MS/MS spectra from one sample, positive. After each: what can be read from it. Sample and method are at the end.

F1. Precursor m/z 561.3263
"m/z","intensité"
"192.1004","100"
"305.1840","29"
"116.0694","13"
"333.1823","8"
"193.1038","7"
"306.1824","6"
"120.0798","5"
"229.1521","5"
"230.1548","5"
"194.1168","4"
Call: C29H45N4O7+; most likely C29H44N4O7 as [M+H]+. No structure assigned. Estimated probability 0.90. Observed at 4.2 min.
Annotated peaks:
  333.1823 = C18H25N2O4+
  305.1840 = C17H25N2O3+
  230.1548 = C15H20NO+
  120.0798 = C8H10N+

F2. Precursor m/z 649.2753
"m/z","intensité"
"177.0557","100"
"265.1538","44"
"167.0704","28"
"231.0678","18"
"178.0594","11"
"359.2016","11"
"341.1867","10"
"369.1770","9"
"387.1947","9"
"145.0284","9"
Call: Tentative composition C35H41N2O10+. This scan alone may not settle the call. Observed at 4.3 min.

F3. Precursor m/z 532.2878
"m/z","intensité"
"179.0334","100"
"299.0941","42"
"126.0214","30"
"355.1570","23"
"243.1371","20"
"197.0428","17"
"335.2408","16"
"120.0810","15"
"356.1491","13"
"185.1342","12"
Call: Fragments with one fitting formula: 120.0810 C8H10N+. No confident formula. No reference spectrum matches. Observed at 4.3 min.

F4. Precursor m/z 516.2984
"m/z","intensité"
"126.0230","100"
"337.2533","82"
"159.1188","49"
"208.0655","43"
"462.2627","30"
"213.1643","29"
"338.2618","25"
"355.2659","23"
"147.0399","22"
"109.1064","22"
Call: Ion formula C26H46NO7S+; adduct and structure open. Observed at 4.2 min.

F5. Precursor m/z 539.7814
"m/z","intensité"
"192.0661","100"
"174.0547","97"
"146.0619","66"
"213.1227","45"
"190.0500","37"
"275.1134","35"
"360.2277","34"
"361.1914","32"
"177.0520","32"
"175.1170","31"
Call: No confident formula. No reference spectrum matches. Observed at 3.9 min.

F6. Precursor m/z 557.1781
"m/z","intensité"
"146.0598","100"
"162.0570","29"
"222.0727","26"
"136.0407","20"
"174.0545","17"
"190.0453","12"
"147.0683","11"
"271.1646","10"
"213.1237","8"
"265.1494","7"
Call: No confident formula. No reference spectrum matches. Observed at 4.3 min.

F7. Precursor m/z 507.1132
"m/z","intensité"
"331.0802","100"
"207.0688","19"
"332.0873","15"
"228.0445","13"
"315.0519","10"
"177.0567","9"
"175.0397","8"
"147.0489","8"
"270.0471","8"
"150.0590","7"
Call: C23H23O13+; most likely C23H22O13 as [M+H]+. No structure assigned. Estimated probability 0.80. Observed at 4.0 min.
Annotated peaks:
  332.0873 = C17H16O7+•
  331.0802 = C17H15O7+
  175.0397 = C10H7O3+

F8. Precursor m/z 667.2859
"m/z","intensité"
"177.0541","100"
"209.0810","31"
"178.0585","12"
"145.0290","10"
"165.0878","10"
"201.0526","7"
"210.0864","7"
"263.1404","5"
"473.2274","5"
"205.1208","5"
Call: Tentative composition C35H43N2O11+. Estimated probability 0.75. Observed at 4.3 min.
Annotated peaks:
  473.2274 = C25H33N2O7+
  209.0810 = C11H13O4+
  205.1208 = C13H17O2+
  177.0541 = C10H9O3+
  145.0290 = C9H5O2+

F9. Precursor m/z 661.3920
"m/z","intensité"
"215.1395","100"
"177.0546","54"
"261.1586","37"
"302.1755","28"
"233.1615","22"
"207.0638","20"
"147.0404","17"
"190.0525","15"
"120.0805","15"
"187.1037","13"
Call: C33H53N6O8+; most likely C33H52N6O8 as [M+H]+. No structure assigned. This scan alone may not settle the call. Estimated probability 0.88. Observed at 4.0 min.
Chance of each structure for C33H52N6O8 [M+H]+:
  CC(C)CC(NC(=O)C(N)Cc1ccccc1)C(=O)NC(C(=O)NC(CO)C(=O)N1CCCC1C(=O)NC(C(=O)O)C(C)C)C(C)C (in silico) (0.07)
  CCC(C)C(NC(=O)C(N)Cc1ccccc1)C(=O)NC(C(=O)NC(CO)C(=O)N1CCCC1C(=O)NC(C(=O)O)C(C)C)C(C)C (in silico) (0.04)
  other (0.89)
Annotated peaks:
  302.1755 = C18H24NO3+
  261.1586 = C15H21N2O2+
  233.1615 = C9H21N4O3+
  215.1395 = C10H19N2O3+
  177.0546 = C10H9O3+
  120.0805 = C8H10N+

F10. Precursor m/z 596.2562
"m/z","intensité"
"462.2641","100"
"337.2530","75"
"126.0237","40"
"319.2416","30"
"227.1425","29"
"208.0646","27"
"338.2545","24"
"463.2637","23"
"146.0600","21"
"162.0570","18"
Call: [M+H]+ of C26H45NO10S2; a weak lead is 3-Sulfocholyltaurine, CC(CCC(=O)NCCS(=O)(=O)O)C1CCC2C3C(O)CC4CC(OS(=O)(=O)O)CCC4(C)C3CC(O)C12C or something close to it. Likely class: Steroids and steroid derivatives. Estimated probability 0.52. Observed at 4.2 min.
Chance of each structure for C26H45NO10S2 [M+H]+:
  3-Sulfocholyltaurine, CC(CCC(=O)NCCS(=O)(=O)O)C1CCC2C3C(O)CC4CC(OS(=O)(=O)O)CCC4(C)C3CC(O)C12C (0.40)
  CC(CCC(=O)NCCS(=O)(=O)O)C1CCC2C3C(OS(=O)(=O)O)CC4CC(O)CCC4(C)C3CC(O)C12C (0.13)
  CC(CCC(=O)NCCS(=O)(=O)O)C1CCC2C3C(OS(=O)(=O)O)C(O)C4CC(O)CCC4(C)C3CCC12C (0.06)
  other (0.41)
Annotated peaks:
  337.2530 = C24H33O+
  319.2416 = C24H31+
  227.1425 = C16H19O+
  208.0646 = C7H14NO4S+
  162.0570 = C6H12NO2S+
  146.0600 = C9H8NO+

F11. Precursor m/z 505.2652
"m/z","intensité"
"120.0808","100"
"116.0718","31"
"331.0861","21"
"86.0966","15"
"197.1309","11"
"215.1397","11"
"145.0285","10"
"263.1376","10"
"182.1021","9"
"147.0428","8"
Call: Tentative composition C25H37N4O7+. Estimated probability 0.69. Observed at 4.1 min.
Annotated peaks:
  263.1376 = C14H19N2O3+
  215.1397 = C10H19N2O3+
  182.1021 = C6H16NO5+
  145.0285 = C9H5O2+
  120.0808 = C8H10N+
  86.0966 = C5H12N+

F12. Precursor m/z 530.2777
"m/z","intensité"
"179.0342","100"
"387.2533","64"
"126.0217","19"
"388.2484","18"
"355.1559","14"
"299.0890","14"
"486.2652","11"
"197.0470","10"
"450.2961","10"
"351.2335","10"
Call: Tentative composition C26H44NO8S+. Estimated probability 0.77. Observed at 4.4 min.
Chance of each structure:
  CC(=O)C1(C)C(C(C)CCC(=O)OCCS(=O)(=O)O)CCC1C1CC2(C)CCC(=O)CC2CC1=O as [M+NH4]+ (0.05)
  CC(C=CC(=O)NCCS(=O)(=O)O)C1CCC2C3C(O)C(O)C4CC(O)CCC4(C)C3CC(O)C12C as [M+H]+ (0.04)
  CC(CCC(=O)OCCS(=O)(=O)O)C1CCC2C3C(=O)CC4CC(O)CCC4(C)C3CC(=O)C12C as [M+NH4]+ (0.03)
  other (0.88)
Annotated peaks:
  486.2652 = C25H42O7S+•
  388.2484 = C23H34NO4+
  355.1559 = C18H27O5S+
  197.0470 = C6H13O5S+
  179.0342 = C9H7O4+

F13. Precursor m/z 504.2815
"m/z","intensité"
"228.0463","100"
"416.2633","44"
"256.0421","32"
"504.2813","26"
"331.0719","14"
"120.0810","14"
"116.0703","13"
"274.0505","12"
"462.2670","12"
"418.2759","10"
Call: Tentative composition C25H38N5O6+. This spectrum alone may not be enough to confirm it. Observed at 3.9 min.

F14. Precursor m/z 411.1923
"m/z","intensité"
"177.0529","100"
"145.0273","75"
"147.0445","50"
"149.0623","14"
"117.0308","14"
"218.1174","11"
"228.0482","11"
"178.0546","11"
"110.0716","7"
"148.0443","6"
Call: Ion formula C23H27N2O5+; adduct and structure open. This scan alone may not settle the call. Observed at 4.2 min.

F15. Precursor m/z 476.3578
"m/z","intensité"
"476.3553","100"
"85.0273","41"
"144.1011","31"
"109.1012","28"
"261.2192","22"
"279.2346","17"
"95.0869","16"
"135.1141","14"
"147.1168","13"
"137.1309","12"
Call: Tentative composition C25H50NO7+. This scan alone may not settle the call. Observed at 4.5 min.

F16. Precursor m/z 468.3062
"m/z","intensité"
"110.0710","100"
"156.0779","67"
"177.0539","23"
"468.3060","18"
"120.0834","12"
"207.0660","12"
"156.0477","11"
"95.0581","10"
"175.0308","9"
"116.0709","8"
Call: C24H42N3O6+; most likely C24H41N3O6 as [M+H]+. No structure assigned. Likely class: Carboxylic acids and derivatives. Estimated probability 0.76. Observed at 4.3 min.
Annotated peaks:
  468.3060 = precursor
  207.0660 = C11H11O4+
  177.0539 = C10H9O3+
  116.0709 = C5H10NO2+
  110.0710 = C5H8N3+

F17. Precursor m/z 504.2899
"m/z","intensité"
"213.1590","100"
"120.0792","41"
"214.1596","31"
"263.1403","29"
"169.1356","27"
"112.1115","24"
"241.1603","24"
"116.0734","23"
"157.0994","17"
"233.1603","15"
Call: Tentative composition C26H39N4O6+. The selected precursor is its M+1 isotope peak. Estimated probability 0.53. Observed at 4.3 min.

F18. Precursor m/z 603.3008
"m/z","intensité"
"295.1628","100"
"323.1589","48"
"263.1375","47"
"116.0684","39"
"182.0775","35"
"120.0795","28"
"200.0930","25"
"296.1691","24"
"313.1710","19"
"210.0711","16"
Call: Tentative composition C30H43N4O9+. Estimated probability 0.69. Observed at 4.1 min.
Annotated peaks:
  323.1589 = C16H23N2O5+
  263.1375 = C14H19N2O3+
  210.0711 = C5H12N3O6+
  200.0930 = C12H12N2O+•
  182.0775 = C4H12N3O5+

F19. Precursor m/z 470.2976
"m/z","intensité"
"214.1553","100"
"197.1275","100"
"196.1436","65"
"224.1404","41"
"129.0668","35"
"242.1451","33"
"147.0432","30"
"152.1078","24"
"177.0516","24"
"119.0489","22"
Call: Tentative composition C22H40N5O6+. Estimated probability 0.53. Observed at 4.0 min.
Chance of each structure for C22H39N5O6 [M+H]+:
  Gln-Leu-Leu-Pro, CC(C)CC(NC(=O)C(N)CCC(N)=O)C(=O)NC(CC(C)C)C(=O)N1CCCC1C(=O)O (0.38)
  other (0.62)
Annotated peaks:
  242.1451 = C6H20N5O5+
  214.1553 = C10H20N3O2+
  197.1275 = C10H17N2O2+
  196.1436 = C10H18N3O+
  147.0432 = C9H7O2+
  119.0489 = C8H7O+

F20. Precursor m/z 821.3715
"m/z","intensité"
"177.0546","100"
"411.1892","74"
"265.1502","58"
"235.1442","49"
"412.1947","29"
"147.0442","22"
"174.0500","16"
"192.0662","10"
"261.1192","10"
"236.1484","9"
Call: Tentative composition C46H53N4O10+. Estimated probability 0.90. Observed at 4.3 min.
Annotated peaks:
  265.1502 = C9H21N4O5+
  261.1192 = C9H17N4O5+
  235.1442 = C13H19N2O2+
  192.0662 = C10H10NO3+
  177.0546 = C10H9O3+
  174.0500 = C5H8N3O4+
  147.0442 = C9H7O2+

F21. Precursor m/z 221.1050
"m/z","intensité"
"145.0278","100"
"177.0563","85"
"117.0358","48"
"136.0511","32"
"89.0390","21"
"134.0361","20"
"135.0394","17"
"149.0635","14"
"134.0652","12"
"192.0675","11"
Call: Reads as calcium adduct ion (CaC6H19N3O3+). Estimated probability 0.62. Observed at 4.4 min.

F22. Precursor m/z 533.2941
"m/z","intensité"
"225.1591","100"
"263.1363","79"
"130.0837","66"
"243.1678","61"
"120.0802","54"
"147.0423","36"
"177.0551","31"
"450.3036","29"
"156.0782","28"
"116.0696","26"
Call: Tentative composition C27H41N4O7+. This scan alone may not settle the call. Estimated probability 0.66. Observed at 3.9 min.
Annotated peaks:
  225.1591 = C12H21N2O2+
  177.0551 = C10H9O3+
  147.0423 = C7H5N3O+•
  120.0802 = C8H10N+
  116.0696 = C5H10NO2+

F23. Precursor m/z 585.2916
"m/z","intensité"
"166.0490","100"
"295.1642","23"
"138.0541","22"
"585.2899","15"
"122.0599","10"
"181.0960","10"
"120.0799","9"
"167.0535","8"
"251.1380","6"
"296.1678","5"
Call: Tentative composition C30H41N4O8+. Another ion of the same compound would help confirm this. Estimated probability 0.59. Observed at 4.0 min.
Annotated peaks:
  585.2899 = precursor
  295.1642 = C15H23N2O4+
  251.1380 = C13H19N2O3+
  181.0960 = C9H13N2O2+
  166.0490 = C8H8NO3+
  138.0541 = C7H8NO2+
  122.0599 = C7H8NO+
  120.0799 = C8H10N+

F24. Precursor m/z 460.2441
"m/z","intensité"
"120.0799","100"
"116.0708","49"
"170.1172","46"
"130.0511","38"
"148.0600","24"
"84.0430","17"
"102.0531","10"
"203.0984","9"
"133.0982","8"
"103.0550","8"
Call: C24H34N3O6+; most likely C24H33N3O6 as [M+H]+. No structure assigned. Likely class: Carboxylic acids and derivatives. This scan alone may not settle the call. Estimated probability 0.79. Observed at 4.5 min.
Annotated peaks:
  170.1172 = C9H16NO2+
  148.0600 = C5H10NO4+
  120.0799 = C8H10N+
  116.0708 = C5H10NO2+
  103.0550 = C8H7+

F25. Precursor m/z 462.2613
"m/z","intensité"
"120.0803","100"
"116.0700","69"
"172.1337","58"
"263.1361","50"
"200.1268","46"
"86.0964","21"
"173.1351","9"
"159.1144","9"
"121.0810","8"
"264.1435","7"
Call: Tentative composition C24H36N3O6+. Estimated probability 0.57. Observed at 4.2 min.
Annotated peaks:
  264.1435 = C11H22NO6+
  200.1268 = C10H18NO3+
  172.1337 = C9H18NO2+
  120.0803 = C8H10N+
  116.0700 = C5H10NO2+
  86.0964 = C5H12N+

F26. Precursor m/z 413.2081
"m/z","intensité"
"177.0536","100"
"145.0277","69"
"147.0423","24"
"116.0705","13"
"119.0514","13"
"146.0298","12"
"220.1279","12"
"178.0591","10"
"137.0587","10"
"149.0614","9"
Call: C23H29N2O5+; most likely C23H28N2O5 as [M+H]+. No structure assigned. Estimated probability 0.81. Observed at 4.1 min.
Chance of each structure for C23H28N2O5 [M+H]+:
  COc1cc(C=CC(=O)NCCCCNC(=O)CCc2ccc(O)cc2)ccc1O (in silico) (0.15)
  COc1cc(C=CC(=O)N(CCCCN)C(=O)CCc2ccc(O)cc2)ccc1O (in silico) (0.03)
  other (0.82)
Annotated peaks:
  177.0536 = C10H9O3+
  145.0277 = C9H5O2+
  137.0587 = C8H9O2+
  116.0705 = C5H10NO2+

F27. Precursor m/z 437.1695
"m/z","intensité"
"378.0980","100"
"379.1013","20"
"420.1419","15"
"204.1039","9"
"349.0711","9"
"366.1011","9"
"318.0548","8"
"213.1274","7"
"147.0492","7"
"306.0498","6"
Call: Tentative composition C24H25N2O6+. This spectrum alone may not be enough to confirm it. Estimated probability 0.56. Observed at 4.2 min.
Annotated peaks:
  420.1419 = C24H22NO6+ (loss of NH3)
  378.0980 = C21H16NO6+ (loss of C3H9N)
  349.0711 = C20H13O6+ (loss of C4H12N2)
  213.1274 = C15H17O+

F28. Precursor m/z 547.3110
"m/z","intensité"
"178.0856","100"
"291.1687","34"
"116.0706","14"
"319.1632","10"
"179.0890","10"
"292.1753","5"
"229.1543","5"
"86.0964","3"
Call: C28H43N4O7+; most likely C28H42N4O7 as [M+H]+. No structure assigned. Estimated probability 0.78. Observed at 4.1 min.
Annotated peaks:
  319.1632 = C17H23N2O4+
  292.1753 = C13H26NO6+
  291.1687 = C16H23N2O3+
  229.1543 = C11H21N2O3+
  178.0856 = C10H12NO2+
  116.0706 = C5H10NO2+

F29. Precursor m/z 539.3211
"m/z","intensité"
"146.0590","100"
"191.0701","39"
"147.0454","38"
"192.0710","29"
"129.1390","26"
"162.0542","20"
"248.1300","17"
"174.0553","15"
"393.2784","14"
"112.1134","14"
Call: C30H43N4O5+; most likely C30H42N4O5 as [M+H]+. No structure assigned. This scan alone may not settle the call. Estimated probability 0.88. Observed at 3.9 min.
Chance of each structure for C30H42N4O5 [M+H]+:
  COc1ccc(C=CC(=O)N2CCCCNCCCNC(c3ccc(O)cc3)CC(=O)NCCC2)cc1OC (in silico) (0.11)
  other (0.89)
Annotated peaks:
  393.2784 = C27H37O2+
  248.1300 = C17H16N2+•
  191.0701 = C11H11O3+
  174.0553 = C10H8NO2+
  162.0542 = C9H8NO2+
  146.0590 = C9H8NO+
  129.1390 = C7H17N2+

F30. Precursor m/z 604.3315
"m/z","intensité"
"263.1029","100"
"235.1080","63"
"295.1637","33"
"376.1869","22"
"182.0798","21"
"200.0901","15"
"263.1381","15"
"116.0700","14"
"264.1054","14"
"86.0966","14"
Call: C30H46N5O8+; most likely C30H45N5O8 as [M+H]+. No structure assigned. Estimated probability 0.78. Observed at 4.2 min.
Annotated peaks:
  376.1869 = C19H26N3O5+
  295.1637 = C15H23N2O4+
  263.1381 = C14H19N2O3+
  263.1029 = C13H15N2O4+
  235.1080 = C12H15N2O3+
  200.0901 = C7H12N4O3+•
  116.0700 = C5H10NO2+
  86.0966 = C5H12N+

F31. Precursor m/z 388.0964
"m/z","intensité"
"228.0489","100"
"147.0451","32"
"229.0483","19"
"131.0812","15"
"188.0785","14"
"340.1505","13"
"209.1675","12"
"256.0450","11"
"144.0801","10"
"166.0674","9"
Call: Fragments with one fitting formula: 144.0801 C10H10N+, 131.0812 C5H11N2O2+. No confident formula. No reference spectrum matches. Observed at 4.5 min.

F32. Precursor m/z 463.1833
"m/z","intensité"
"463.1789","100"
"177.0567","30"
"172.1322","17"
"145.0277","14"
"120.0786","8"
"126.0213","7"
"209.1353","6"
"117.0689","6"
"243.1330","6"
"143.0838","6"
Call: Fragments with one fitting formula: 117.0689 C9H9+. No confident formula. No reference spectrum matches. Observed at 4.4 min.

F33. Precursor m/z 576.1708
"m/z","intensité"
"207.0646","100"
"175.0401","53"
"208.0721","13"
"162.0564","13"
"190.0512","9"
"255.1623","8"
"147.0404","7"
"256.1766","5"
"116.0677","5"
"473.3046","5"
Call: Tentative composition C27H30NO13+. This scan alone may not settle the call. Estimated probability 0.84. Observed at 4.1 min.
Annotated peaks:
  208.0721 = C11H12O4+•
  207.0646 = C11H11O4+

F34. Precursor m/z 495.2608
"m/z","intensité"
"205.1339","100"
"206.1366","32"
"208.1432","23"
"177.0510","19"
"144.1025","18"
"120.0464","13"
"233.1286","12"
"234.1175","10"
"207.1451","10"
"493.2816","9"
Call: Fragments with one fitting formula: 144.1025 C7H14NO2+. No confident formula. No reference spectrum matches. Observed at 4.1 min.

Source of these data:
Source: Mus musculus
Acquired on: maXis
Preparation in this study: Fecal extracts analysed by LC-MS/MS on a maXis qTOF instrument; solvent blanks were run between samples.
Method: maXis qTOF, LC-MS/MS
Treatment: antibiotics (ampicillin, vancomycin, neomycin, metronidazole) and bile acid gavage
Material: feces
Data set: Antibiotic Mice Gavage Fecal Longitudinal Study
